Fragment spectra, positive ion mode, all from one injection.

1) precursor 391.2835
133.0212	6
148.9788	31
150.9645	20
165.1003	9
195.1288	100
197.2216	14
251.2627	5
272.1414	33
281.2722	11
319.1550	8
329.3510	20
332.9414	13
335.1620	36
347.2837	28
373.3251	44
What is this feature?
Best ion formula, uncertain: C24H39O4+. This scan alone may not settle the call. Much of the strong signal is not assigned to this ion. It comes off at 17.0 min.

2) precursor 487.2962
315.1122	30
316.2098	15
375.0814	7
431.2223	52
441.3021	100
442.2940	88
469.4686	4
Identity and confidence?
Best ion formula, uncertain: C29H44O4P+. This scan alone may not settle the call. Much of the strong signal is not assigned to this ion. It comes off at 16.4 min.

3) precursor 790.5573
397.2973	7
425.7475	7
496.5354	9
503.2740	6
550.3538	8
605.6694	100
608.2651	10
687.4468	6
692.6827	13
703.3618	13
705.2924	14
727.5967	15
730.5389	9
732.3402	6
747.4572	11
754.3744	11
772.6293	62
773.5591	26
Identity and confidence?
Best ion formula, uncertain: C42H81NO10P+. This scan alone may not settle the call. Much of the strong signal is not assigned to this ion. It comes off at 19.5 min.

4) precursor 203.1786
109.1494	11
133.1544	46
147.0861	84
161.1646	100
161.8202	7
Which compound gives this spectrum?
Composition C15H23+; not identified further. This scan alone may not settle the call. Much of the strong signal is not assigned to this ion. It comes off at 21.0 min.

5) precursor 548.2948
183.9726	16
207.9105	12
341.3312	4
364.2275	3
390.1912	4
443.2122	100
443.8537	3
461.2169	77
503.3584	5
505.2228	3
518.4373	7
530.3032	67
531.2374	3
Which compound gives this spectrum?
Composition C24H48NNaO9P+; not identified further. This scan alone may not settle the call. It comes off at 19.8 min.

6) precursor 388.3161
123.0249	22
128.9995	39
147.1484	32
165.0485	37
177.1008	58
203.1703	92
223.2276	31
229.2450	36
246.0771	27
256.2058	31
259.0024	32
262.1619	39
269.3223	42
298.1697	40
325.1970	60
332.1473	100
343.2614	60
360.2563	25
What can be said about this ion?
Small ions: 147.1484 C7H19N2O+. No confident formula. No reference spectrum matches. It comes off at 19.2 min.

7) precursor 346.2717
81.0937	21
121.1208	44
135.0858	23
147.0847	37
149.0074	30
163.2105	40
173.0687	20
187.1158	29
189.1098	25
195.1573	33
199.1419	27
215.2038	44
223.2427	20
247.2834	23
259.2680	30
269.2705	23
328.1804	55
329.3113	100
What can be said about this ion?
Best ion formula, uncertain: C22H36NO2+. This scan alone may not settle the call. Much of the strong signal is not assigned to this ion. It comes off at 21.2 min.

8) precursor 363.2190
93.0698	1
95.0854	3	C7H11+
109.1012	3	C8H13+
142.1588	3	C9H20N+
149.0231	4
166.0419	2
178.0414	12	C10H9ClN+
204.0573	9	C12H11ClN+
221.0837	2
222.0678	4	C12H13ClNO+
233.0837	45	C13H14ClN2+
251.0468	6
264.1509	11	C16H23ClN+ (loss of C5H9NO)
307.1092	5
327.2421	3	C21H31N2O+ (loss of HCl)
345.2088	60	C21H30ClN2+ (loss of H2O)
346.1936	7	C21H29ClNO+ (loss of NH3)
363.2195	100	C21H32ClN2O+ precursor
Best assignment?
C21H32ClN2O+; most likely C21H31ClN2O as [M+H]+. No structure assigned. Estimated probability 0.84. It comes off at 17.3 min.

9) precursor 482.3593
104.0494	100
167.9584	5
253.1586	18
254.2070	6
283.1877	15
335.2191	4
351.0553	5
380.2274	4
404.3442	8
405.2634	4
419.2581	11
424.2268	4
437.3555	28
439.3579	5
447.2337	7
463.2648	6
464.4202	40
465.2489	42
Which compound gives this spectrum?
Composition C24H53NO6P+; not identified further. This scan alone may not settle the call. It comes off at 20.4 min.

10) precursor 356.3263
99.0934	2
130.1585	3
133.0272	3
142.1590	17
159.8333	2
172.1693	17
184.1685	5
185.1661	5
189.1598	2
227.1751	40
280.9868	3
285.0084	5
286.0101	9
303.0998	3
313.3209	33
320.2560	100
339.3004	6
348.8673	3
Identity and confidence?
Losses from the precursor: HNCO to 313.3209. Small ions: 142.1590 C9H20N+. No confident formula. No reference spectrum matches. It comes off at 15.6 min.

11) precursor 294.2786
95.0855	13	C7H11+
97.1012	8	C7H13+
100.0757	7	C5H10NO+
109.1011	11	C8H13+
114.0912	13	C6H12NO+
123.1167	7	C9H15+
128.1068	16	C7H14NO+
142.1224	15	C8H16NO+
147.1164	6	C11H15+
156.1380	11	C9H18NO+
161.1322	6	C12H17+
170.1539	7	C10H20NO+
184.1694	6	C11H22NO+
198.1848	7	C12H24NO+ (loss of C7H12)
245.2260	15	C18H29+ (loss of CH7NO)
263.2368	9	C18H31O+ (loss of CH5N)
277.2159	11
294.2788	100	C19H36NO+ precursor
Best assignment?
Tentatively the lipid FA 18:2 amide of methylamine (C19H35NO, [M+H]+). Estimated probability 0.65. It comes off at 22.1 min.

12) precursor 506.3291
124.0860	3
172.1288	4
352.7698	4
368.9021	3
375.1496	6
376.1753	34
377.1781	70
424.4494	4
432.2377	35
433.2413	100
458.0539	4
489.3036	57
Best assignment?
Losses from the precursor: NH3 to 489.3036. Ranked ion formulas (unconfirmed): C29H48NO4S+ (score 0.33, explains 50%). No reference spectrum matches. It comes off at 15.5 min.

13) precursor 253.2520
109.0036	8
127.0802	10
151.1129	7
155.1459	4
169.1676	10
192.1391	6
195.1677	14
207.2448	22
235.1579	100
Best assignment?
Composition C17H33O+; not identified further. This scan alone may not settle the call. Much of the strong signal is not assigned to this ion. It comes off at 15.1 min.

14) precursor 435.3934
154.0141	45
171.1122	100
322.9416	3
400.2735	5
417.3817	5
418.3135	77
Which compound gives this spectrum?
Best ion formula, uncertain: C27H51N2O2+. Much of the strong signal is not assigned to this ion. It comes off at 22.8 min.

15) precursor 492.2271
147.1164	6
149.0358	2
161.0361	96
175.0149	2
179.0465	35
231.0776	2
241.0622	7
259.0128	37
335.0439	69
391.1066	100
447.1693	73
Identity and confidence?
Losses from the precursor: C2H7N to 447.1693. Small ions: 147.1164 C11H15+. Ranked ion formulas (unconfirmed): C22H40NO7P2+ (score 0.13, explains 98%). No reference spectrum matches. It comes off at 15.2 min.

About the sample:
Organism or sample type: Mus musculus
Mass spectrometer: LTQ Orbitrap Velos
Treatment: wild-type West Nile virus
Method: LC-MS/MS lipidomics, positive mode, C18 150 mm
Material: brain cortex
Time: 2 days
Extract: MPLEx chloroform/methanol, lipid phase
Strain: C57BL/6J
Project: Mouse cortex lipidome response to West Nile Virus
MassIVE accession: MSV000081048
